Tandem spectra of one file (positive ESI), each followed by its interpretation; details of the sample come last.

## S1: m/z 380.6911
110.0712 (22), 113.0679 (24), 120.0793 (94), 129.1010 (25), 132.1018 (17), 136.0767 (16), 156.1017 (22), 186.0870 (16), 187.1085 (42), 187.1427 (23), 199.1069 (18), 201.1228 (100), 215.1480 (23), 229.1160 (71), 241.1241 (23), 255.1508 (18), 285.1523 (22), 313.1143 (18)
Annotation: By mass alone: 156.1017 C8H14NO2+, 132.1018 C6H14NO2+, 120.0793 C8H10N+. Often a marker: 120.0793 (phenylalanine immonium); isomers are possible. No confident formula. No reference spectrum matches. Retention time: 201 s.

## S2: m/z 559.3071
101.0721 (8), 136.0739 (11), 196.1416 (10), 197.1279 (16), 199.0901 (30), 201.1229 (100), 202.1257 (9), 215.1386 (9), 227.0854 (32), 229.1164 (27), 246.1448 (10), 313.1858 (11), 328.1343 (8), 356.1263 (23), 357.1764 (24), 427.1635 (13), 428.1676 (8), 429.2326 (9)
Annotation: Tentative composition C24H43N6O9+. A better scan would help confirm this. Retention time: 202 s.
Peaks:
m/z 196.1416 C8H16N6+•
m/z 197.1279 C10H17N2O2+
m/z 201.1229 C9H17N2O3+
m/z 215.1386 C10H19N2O3+
m/z 229.1164 C10H17N2O4+
m/z 328.1343 C10H22N3O9+
m/z 429.2326 C19H33N4O7+ loss of C5H10N2O2

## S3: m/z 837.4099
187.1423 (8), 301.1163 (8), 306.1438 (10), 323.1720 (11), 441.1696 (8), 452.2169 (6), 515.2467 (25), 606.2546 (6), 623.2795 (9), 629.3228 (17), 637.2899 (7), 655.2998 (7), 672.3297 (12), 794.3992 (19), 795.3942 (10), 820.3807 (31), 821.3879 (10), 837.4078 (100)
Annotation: Mass differences fit NH3 to 820.3807, C2H2O to 795.3942, HNCO to 794.3992. No confident formula. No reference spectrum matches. Retention time: 202 s.

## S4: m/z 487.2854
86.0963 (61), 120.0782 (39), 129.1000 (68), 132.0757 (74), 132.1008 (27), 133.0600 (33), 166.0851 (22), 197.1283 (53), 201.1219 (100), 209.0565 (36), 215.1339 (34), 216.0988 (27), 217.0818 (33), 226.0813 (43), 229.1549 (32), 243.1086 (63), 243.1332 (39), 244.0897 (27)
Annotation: Tentative composition C21H39N6O7+. Retention time: 203 s.
Peaks:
m/z 86.0963 C5H12N+
m/z 132.0757 C4H10N3O2+
m/z 132.1008 C6H14NO2+
m/z 133.0600 C4H9N2O3+
m/z 166.0851 C9H12NO2+
m/z 197.1283 C10H17N2O2+
m/z 201.1219 C9H17N2O3+
m/z 226.0813 C9H12N3O4+
m/z 229.1549 C14H19N3+•

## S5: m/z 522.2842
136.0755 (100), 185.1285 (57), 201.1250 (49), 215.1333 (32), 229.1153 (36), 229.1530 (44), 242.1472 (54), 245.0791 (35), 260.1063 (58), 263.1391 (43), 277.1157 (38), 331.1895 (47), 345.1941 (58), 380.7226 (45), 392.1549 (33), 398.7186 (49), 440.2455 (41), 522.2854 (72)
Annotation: By mass alone: 136.0755 C8H10NO+. Often a marker: 136.0755 (tyrosine immonium); isomers are possible. No confident formula. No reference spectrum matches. Retention time: 203 s.

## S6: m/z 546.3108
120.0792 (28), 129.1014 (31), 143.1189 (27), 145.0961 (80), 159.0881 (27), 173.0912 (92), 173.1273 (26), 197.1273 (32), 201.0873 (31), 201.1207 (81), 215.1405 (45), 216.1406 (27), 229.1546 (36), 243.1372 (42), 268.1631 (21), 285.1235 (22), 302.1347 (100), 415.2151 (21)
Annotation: By mass alone: 145.0961 C6H13N2O2+. No confident formula. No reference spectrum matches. Retention time: 204 s.

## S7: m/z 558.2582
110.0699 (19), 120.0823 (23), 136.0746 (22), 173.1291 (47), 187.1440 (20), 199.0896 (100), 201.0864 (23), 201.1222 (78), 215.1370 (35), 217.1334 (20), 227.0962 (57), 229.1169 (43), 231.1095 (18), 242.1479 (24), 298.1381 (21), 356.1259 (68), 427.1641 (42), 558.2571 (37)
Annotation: No confident formula. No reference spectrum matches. Retention time: 204 s.

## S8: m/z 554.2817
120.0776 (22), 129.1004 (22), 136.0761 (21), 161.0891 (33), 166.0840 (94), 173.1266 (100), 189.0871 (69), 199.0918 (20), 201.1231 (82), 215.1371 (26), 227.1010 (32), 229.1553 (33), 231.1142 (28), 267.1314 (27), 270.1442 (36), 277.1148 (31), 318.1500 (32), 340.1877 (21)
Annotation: Ion C25H40N5O9+, likely [M+H]+ of C25H39N5O9; structure open. Retention time: 205 s.
Peaks:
m/z 166.0840 C7H10N4O+•
m/z 173.1266 C8H17N2O2+
m/z 189.0871 C7H13N2O4+
m/z 199.0918 C5H15N2O6+
m/z 201.1231 C9H17N2O3+
m/z 215.1371 C10H19N2O3+
m/z 227.1010 C10H15N2O4+
m/z 229.1553 C14H19N3+•
m/z 231.1142 C18H15+
m/z 267.1314 C13H19N2O4+
m/z 270.1442 C12H20N3O4+
m/z 318.1500 C9H24N3O9+
m/z 340.1877 C21H26NO3+

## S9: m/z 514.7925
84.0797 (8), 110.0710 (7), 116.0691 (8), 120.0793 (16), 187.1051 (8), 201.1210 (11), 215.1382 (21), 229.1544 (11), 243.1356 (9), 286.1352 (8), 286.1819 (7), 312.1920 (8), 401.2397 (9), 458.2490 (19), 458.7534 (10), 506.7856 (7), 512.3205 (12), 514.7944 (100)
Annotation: By mass alone: 116.0691 C5H10NO2+, 84.0797 C5H10N+. Often a marker: 84.0797 (lysine or pipecolate immonium); isomers are possible. No confident formula. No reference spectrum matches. Retention time: 205 s.

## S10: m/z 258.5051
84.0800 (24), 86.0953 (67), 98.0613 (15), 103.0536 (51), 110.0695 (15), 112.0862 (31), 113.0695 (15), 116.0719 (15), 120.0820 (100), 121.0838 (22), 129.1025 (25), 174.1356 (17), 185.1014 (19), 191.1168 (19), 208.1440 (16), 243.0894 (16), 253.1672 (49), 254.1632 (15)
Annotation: No confident formula. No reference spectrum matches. Retention time: 205 s.

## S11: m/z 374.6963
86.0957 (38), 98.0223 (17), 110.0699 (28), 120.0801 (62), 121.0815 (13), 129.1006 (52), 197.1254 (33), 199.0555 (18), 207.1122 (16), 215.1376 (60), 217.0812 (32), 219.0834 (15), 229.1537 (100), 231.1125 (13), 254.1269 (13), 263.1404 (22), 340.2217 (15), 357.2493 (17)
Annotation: By mass alone: 120.0801 C8H10N+, 110.0699 C5H8N3+, 98.0223 C4H4NO2+, 86.0957 C5H12N+. Often a marker: 120.0801 (phenylalanine immonium), 110.0699 (histidine immonium), 86.0957 (leucine or isoleucine immonium); isomers are possible. No confident formula. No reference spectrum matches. Retention time: 206 s.

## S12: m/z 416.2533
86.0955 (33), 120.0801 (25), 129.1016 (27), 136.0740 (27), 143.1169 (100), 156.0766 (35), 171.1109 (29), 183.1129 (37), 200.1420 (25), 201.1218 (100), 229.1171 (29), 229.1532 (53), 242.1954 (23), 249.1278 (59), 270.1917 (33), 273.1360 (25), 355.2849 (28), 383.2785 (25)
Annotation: By mass alone: 120.0801 C8H10N+, 86.0955 C5H12N+. Often a marker: 120.0801 (phenylalanine immonium), 86.0955 (leucine or isoleucine immonium); isomers are possible. No confident formula. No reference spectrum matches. Retention time: 206 s.

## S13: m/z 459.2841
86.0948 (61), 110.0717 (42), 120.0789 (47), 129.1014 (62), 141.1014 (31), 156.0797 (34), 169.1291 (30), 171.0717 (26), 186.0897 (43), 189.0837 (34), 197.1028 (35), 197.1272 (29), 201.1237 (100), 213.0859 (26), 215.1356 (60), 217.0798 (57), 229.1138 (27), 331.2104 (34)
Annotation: By mass alone: 156.0797 C11H10N+. No confident formula. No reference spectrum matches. Retention time: 206 s.

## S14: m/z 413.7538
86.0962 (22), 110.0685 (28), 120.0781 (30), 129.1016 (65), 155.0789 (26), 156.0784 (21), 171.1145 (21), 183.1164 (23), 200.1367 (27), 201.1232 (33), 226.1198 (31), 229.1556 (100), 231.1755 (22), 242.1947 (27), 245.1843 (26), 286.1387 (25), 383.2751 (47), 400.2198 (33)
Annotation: By mass alone: 86.0962 C5H12N+. Often a marker: 86.0962 (leucine or isoleucine immonium); isomers are possible. No confident formula. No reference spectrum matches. Retention time: 206 s.

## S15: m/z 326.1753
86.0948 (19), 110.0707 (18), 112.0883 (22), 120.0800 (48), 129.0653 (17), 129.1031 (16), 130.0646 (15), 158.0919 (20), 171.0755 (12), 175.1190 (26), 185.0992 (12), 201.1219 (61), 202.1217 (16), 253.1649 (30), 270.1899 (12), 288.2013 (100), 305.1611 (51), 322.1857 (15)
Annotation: By mass alone: 130.0646 C9H8N+, 120.0800 C8H10N+, 86.0948 C5H12N+. Often a marker: 130.0646 (indole methylene), 120.0800 (phenylalanine immonium), 86.0948 (leucine or isoleucine immonium); isomers are possible. No confident formula. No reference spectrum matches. Retention time: 207 s.

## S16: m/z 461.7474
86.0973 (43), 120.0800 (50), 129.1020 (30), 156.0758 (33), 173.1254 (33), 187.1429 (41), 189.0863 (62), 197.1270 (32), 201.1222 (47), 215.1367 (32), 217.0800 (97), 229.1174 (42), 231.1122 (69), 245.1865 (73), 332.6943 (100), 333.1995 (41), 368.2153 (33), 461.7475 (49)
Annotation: By mass alone: 129.1020 C6H13N2O+, 120.0800 C8H10N+. Often a marker: 120.0800 (phenylalanine immonium); isomers are possible. No confident formula. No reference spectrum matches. Retention time: 207 s.

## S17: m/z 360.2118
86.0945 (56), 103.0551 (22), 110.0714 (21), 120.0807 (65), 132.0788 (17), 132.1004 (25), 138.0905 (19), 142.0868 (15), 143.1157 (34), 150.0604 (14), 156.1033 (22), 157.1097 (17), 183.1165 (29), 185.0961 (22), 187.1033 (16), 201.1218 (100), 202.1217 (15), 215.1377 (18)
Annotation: Tentative composition C16H30N3O6+. A better scan would help confirm this. Retention time: 207 s.
Candidates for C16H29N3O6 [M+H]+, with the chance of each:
Asp-Ile-Ile, CCC(C)C(NC(=O)C(NC(=O)C(N)CC(=O)O)C(C)CC)C(=O)O: 0.13
Asp-Ile-Leu, CCC(C)C(NC(=O)C(N)CC(=O)O)C(=O)NC(CC(C)C)C(=O)O: 0.09
Asp-Leu-Leu, CC(C)CC(NC(=O)C(CC(C)C)NC(=O)C(N)CC(=O)O)C(=O)O: 0.06
Asp-Leu-Ile, CCC(C)C(NC(=O)C(CC(C)C)NC(=O)C(N)CC(=O)O)C(=O)O: 0.06
Leu-Asp-Leu, CC(C)CC(N)C(=O)NC(CC(=O)O)C(=O)NC(CC(C)C)C(=O)O: 0.04
none of these: 0.62
Peaks:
m/z 110.0714 C5H8N3+
m/z 120.0807 C8H10N+
m/z 132.1004 C6H14NO2+
m/z 138.0905 C8H12NO+
m/z 183.1165 C14H15+ loss of C2H15N3O6
m/z 185.0961 C13H13O+ loss of C3H17N3O5
m/z 201.1218 C9H17N2O3+ loss of C7H13NO3
m/z 202.1217 C13H16NO+ loss of C3H14N2O5
m/z 215.1377 C10H19N2O3+ loss of C6H11NO3

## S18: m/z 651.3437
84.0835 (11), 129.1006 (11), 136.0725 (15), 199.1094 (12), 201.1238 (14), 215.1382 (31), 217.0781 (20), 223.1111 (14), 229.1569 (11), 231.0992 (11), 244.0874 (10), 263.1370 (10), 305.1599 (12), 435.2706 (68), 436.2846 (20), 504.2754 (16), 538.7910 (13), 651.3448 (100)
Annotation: Ion C29H47N8O9+, likely [M+H]+ of C29H46N8O9; structure open. A better scan would help confirm this. Retention time: 207 s.
Peaks:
m/z 129.1006 C6H13N2O+
m/z 201.1238 C12H15N3+•
m/z 215.1382 C10H19N2O3+
m/z 223.1111 C16H15O+
m/z 229.1569 C16H21O+
m/z 231.0992 C14H15O3+
m/z 263.1370 C14H19N2O3+
m/z 305.1599 C15H21N4O3+
m/z 651.3448 C29H47N8O9+ precursor

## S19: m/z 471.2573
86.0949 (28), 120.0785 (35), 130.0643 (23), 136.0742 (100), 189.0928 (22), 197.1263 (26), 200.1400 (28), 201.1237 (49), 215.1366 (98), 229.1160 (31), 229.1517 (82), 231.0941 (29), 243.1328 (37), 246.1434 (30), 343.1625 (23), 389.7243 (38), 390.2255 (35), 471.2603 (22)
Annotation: By mass alone: 130.0643 C9H8N+, 86.0949 C5H12N+. Often a marker: 130.0643 (indole methylene), 86.0949 (leucine or isoleucine immonium); isomers are possible. No confident formula. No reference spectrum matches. Retention time: 209 s.

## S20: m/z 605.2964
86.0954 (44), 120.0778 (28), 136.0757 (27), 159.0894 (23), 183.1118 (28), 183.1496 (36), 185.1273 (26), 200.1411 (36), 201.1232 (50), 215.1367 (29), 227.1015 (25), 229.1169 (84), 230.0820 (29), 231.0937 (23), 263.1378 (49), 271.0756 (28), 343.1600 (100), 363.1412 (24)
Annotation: Tentative composition C33H41N4O7+. This spectrum alone may not be enough to confirm it. Retention time: 209 s.
Peaks:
m/z 86.0954 C5H12N+
m/z 136.0757 C8H10NO+
m/z 183.1118 C9H15N2O2+
m/z 185.1273 C9H17N2O2+
m/z 200.1411 C14H18N+
m/z 201.1232 C9H17N2O3+
m/z 215.1367 C10H19N2O3+
m/z 227.1015 C10H15N2O4+
m/z 229.1169 C10H17N2O4+
m/z 230.0820 C16H10N2+•
m/z 231.0937 C4H15N4O7+
m/z 263.1378 C14H19N2O3+
m/z 271.0756 C19H11O2+
m/z 343.1600 C14H23N4O6+

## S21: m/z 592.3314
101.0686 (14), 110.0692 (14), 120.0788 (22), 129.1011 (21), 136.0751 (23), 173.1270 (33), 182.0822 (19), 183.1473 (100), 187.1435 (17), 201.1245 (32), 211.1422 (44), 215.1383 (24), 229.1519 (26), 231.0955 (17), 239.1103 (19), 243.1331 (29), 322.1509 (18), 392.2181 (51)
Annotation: Tentatively CC(C)CC(N)C(=O)NC(Cc1ccc(O)cc1)C(=O)N1CCCC1C(=O)NC(CC(C)C)C(=O)NC(CO)C(=O)O or a related isomer (C29H45N5O8, [M+H]+). Retention time: 209 s.
Peaks:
m/z 129.1011 C6H13N2O+
m/z 136.0751 C8H10NO+
m/z 173.1270 C8H17N2O2+
m/z 182.0822 C12H10N2+•
m/z 183.1473 C10H19N2O+
m/z 187.1435 C9H19N2O2+
m/z 201.1245 C12H15N3+•
m/z 211.1422 C11H19N2O2+
m/z 215.1383 C10H19N2O3+
m/z 231.0955 C9H15N2O5+
m/z 239.1103 C9H19O7+
m/z 243.1331 C11H19N2O4+
m/z 392.2181 C20H30N3O5+

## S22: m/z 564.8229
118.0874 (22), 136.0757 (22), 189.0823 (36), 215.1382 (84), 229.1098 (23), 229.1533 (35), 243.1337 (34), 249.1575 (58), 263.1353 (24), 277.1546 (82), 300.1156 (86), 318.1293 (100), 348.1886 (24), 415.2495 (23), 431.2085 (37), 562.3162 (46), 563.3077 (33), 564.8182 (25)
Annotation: By mass alone: 136.0757 C8H10NO+. Often a marker: 136.0757 (tyrosine immonium); isomers are possible. No confident formula. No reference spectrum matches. Retention time: 209 s.

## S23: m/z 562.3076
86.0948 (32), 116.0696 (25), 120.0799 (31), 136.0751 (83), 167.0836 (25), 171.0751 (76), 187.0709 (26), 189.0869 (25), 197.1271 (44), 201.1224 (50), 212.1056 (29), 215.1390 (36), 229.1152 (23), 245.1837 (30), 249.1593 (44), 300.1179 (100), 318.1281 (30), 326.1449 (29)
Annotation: Tentative composition C24H44N5O10+. A better scan would help confirm this. Retention time: 209 s.
Peaks:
m/z 116.0696 C5H10NO2+
m/z 120.0799 C8H10N+
m/z 136.0751 C8H10NO+
m/z 167.0836 C13H11+
m/z 171.0751 C7H11N2O3+
m/z 187.0709 C7H11N2O4+
m/z 189.0869 C7H13N2O4+
m/z 197.1271 C10H17N2O2+
m/z 201.1224 C9H17N2O3+
m/z 212.1056 C14H14NO+
m/z 215.1390 C10H19N2O3+
m/z 229.1152 C8H15N5O3+•
m/z 245.1837 C12H25N2O3+
m/z 249.1593 C14H21N2O2+
m/z 300.1179 C12H18N3O6+
m/z 318.1281 C12H20N3O7+
m/z 326.1449 C13H20N5O5+

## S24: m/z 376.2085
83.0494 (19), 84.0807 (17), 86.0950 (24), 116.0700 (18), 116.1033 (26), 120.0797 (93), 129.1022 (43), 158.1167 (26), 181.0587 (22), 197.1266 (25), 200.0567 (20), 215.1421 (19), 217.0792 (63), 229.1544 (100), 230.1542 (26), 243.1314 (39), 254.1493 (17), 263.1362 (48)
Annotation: By mass alone: 129.1022 C6H13N2O+, 120.0797 C8H10N+, 116.0700 C5H10NO2+, 86.0950 C5H12N+, 84.0807 C5H10N+, 83.0494 C5H7O+. Often a marker: 120.0797 (phenylalanine immonium), 86.0950 (leucine or isoleucine immonium), 84.0807 (lysine or pipecolate immonium); isomers are possible. No confident formula. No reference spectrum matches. Retention time: 210 s.

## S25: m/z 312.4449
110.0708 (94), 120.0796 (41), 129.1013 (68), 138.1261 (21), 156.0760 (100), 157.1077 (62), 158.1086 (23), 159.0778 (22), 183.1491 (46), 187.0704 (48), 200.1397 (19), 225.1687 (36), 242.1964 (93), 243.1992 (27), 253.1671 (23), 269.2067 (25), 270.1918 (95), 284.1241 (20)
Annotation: No confident formula. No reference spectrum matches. Retention time: 210 s.

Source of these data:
Source: Homo sapiens
Mass spectrometer: maXis
Study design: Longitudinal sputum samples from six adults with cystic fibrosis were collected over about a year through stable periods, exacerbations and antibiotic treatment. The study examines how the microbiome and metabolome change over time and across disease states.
Sample metadata: clinical group: cystic fibrosis; extract: ethyl acetate and methanol; material: sputum; method: Bruker maXis Impact II, C18 reversed-phase LC-MS/MS
Dataset: Longitudinal CF Sputum Samples
